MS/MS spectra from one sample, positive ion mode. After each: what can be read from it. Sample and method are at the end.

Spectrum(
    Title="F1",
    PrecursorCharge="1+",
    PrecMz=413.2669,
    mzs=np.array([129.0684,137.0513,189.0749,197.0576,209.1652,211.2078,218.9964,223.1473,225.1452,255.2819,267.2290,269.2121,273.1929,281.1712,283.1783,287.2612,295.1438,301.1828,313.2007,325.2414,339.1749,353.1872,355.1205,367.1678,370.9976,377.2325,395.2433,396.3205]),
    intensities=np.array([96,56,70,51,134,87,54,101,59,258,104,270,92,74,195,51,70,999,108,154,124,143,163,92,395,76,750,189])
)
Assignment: Tentative composition C24H38NaO4+. RT = 5165 s

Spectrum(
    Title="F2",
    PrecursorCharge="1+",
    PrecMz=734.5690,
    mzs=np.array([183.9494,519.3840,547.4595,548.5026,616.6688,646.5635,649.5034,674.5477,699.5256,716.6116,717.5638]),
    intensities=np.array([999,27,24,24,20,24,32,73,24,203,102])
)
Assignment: Tentative composition C40H81NO8P+. Much of the strong signal is not assigned to this ion. RT = 5265 s

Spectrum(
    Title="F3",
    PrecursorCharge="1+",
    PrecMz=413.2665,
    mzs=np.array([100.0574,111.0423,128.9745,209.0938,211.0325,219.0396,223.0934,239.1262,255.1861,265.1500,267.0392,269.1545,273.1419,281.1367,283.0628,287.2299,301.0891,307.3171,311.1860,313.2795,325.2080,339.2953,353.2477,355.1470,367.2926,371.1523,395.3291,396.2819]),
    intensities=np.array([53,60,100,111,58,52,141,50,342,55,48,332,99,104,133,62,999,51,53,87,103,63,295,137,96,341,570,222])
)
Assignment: Tentative composition C24H38NaO4+. RT = 5103 s

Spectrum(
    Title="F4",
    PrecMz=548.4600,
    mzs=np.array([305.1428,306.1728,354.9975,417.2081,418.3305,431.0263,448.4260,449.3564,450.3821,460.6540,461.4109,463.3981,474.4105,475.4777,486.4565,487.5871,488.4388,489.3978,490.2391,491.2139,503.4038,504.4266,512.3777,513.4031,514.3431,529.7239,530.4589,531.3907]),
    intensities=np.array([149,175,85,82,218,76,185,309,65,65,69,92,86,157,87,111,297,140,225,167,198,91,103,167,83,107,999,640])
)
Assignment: Neutral losses: C2H7N to 503.4038, C2H4O2 to 488.4388. Formula: undetermined. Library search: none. RT = 5029 s

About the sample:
Species: Mus musculus
Instrument: LTQ Orbitrap Velos
Preparation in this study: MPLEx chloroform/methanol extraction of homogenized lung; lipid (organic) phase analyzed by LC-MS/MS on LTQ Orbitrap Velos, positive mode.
Treatment: mock infection (PBS)
Material: lung
Method: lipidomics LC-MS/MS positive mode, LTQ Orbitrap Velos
Time: 2 days
Data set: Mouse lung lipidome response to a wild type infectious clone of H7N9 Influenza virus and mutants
